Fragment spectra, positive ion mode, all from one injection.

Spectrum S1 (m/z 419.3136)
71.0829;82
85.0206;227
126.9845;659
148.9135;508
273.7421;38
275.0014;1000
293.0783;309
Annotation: Ion formula C26H43O4+; adduct and structure open. A better scan would help confirm this. Some main peaks are unassigned, so the spectrum may be mixed. Elutes at 896 s.

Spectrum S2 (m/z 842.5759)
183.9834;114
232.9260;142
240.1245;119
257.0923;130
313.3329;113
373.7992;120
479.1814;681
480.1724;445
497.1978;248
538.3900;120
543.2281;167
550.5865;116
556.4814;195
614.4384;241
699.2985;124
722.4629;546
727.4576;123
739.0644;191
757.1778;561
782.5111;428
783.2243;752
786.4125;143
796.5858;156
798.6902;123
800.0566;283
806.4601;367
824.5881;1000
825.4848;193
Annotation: Tentative composition C50H76N5O6+. This ion alone may not settle the call. Elutes at 863 s.

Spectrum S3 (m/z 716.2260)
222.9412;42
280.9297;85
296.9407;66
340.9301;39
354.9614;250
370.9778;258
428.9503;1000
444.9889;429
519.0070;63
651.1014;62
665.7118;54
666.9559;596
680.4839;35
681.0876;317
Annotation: Reads as siloxane background ion. A better scan would help confirm this. Elutes at 893 s.

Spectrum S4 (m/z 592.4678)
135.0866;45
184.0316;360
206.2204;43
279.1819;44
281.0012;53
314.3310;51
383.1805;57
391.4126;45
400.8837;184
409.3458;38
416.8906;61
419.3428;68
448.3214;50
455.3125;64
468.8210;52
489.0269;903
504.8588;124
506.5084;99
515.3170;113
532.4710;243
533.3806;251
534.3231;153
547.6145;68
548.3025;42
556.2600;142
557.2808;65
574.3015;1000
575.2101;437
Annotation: Ion formula C32H67NO6P+; adduct and structure open. A better scan would help confirm this. Some main peaks are unassigned, so the spectrum may be mixed. Elutes at 861 s.

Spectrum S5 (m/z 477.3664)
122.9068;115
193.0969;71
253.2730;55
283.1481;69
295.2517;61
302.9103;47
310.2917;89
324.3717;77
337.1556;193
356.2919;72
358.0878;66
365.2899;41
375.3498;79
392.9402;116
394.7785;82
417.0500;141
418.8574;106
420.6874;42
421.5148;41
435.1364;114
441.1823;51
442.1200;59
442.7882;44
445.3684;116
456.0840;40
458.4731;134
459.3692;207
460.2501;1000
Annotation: Tentative composition C28H49N2O4+. A better scan would help confirm this. Some main peaks are unassigned, so the spectrum may be mixed. Elutes at 879 s.

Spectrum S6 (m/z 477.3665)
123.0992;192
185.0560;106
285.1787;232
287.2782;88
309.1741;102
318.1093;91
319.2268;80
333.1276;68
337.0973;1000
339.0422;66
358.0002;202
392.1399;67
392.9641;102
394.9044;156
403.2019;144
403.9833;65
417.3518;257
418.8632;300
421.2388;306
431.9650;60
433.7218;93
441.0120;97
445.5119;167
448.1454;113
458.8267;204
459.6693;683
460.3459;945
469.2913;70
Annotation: Tentative composition C28H49N2O4+. A better scan would help confirm this. Some main peaks are unassigned, so the spectrum may be mixed. Elutes at 854 s.

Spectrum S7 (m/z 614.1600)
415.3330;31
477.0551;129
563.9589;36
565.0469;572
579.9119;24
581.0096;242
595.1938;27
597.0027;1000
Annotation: Reads as siloxane background ion. A better scan would help confirm this. Elutes at 838 s.

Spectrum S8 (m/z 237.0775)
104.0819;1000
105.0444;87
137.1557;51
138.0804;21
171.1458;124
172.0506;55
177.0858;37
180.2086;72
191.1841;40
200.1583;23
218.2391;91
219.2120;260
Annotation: Tentative composition C12H14ClN2O+. A better scan would help confirm this. Some main peaks are unassigned, so the spectrum may be mixed. Elutes at 849 s.

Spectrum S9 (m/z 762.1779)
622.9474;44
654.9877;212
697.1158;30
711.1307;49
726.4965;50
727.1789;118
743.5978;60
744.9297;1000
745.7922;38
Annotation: Reads as siloxane background ion. A better scan would help confirm this. Elutes at 871 s.

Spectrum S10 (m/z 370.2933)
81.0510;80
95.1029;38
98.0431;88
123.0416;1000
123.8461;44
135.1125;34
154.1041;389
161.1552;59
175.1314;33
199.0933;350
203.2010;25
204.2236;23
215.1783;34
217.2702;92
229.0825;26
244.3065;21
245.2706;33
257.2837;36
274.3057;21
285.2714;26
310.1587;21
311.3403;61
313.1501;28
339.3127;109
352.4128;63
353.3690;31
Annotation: Tentative composition C21H40NO4+. Some main peaks are unassigned, so the spectrum may be mixed. Elutes at 886 s.

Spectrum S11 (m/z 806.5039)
152.0064;65 (C3H3N3NaO3+)
219.1738;55 (C15H23O+)
241.1557;53 (C15H22NaO+)
370.1730;256 (C18H25N3NaO4+)
588.3399;175
806.5056;1000 (precursor)
Annotation: Tentatively CC(C)Cc1cc(Cn2c(=O)n(Cc3cc(CC(C)C)c(O)c(C(C)(C)C)c3)c(=O)n(Cc3cc(CC(C)C)c(O)c(C(C)(C)C)c3)c2=O)cc(C(C)(C)C)c1O or a related isomer (C48H69N3O6, [M+Na]+). Class: Benzene and substituted derivatives. Elutes at 846 s.
Candidates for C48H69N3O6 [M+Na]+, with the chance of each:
  Irganox 3114, CC(C)(C)c1cc(Cn2c(=O)n(Cc3cc(C(C)(C)C)c(O)c(C(C)(C)C)c3)c(=O)n(Cc3cc(C(C)(C)C)c(O)c(C(C)(C)C)c3)c2=O)cc(C(C)(C)C)c1O, p=0.30
  CC(C)Cc1cc(Cn2c(=O)n(Cc3cc(CC(C)C)c(O)c(C(C)(C)C)c3)c(=O)n(Cc3cc(CC(C)C)c(O)c(C(C)(C)C)c3)c2=O)cc(C(C)(C)C)c1O, p=0.03
  not listed, p=0.67

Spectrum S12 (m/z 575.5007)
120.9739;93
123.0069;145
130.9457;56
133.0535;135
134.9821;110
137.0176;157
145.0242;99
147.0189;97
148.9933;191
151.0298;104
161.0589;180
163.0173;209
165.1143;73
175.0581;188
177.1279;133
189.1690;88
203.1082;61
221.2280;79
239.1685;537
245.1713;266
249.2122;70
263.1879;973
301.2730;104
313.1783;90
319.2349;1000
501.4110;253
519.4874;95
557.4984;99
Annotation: Ion formula C37H67O4+; adduct and structure open. A better scan would help confirm this. Some main peaks are unassigned, so the spectrum may be mixed. Elutes at 891 s.

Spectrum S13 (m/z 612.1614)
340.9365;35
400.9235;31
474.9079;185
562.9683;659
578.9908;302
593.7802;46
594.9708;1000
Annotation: Reads as siloxane background ion. A better scan would help confirm this. Elutes at 836 s.

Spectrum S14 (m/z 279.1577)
149.0229;1000 (C8H5O3+)
Annotation: Likely formula C16H22O4 ([M+H]+, ion C16H23O4+). Class: Benzene and substituted derivatives. Elutes at 877 s.
Candidates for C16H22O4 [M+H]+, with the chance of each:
  Diisobutyl phthalate, CC(C)COC(=O)c1ccccc1C(=O)OCC(C)C, p=0.25
  Dibutyl phthalate, CCCCOC(=O)c1ccccc1C(=O)OCCCC, p=0.07
  Octyl hydrogen phthalate, CCCCCCCCOC(=O)c1ccccc1C(=O)O, p=0.05
  MEHP, CCCCC(CC)COC(=O)c1ccccc1C(=O)O, p=0.05
  not listed, p=0.58

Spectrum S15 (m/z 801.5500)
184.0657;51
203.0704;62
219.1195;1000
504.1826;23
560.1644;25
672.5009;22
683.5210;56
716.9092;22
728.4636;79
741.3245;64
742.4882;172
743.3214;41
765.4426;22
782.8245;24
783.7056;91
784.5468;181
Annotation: Tentative composition C48H73N4O6+. A better scan would help confirm this. Elutes at 865 s.

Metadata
Species: Homo sapiens
Acquired on: LTQ Velos ETD
Preparation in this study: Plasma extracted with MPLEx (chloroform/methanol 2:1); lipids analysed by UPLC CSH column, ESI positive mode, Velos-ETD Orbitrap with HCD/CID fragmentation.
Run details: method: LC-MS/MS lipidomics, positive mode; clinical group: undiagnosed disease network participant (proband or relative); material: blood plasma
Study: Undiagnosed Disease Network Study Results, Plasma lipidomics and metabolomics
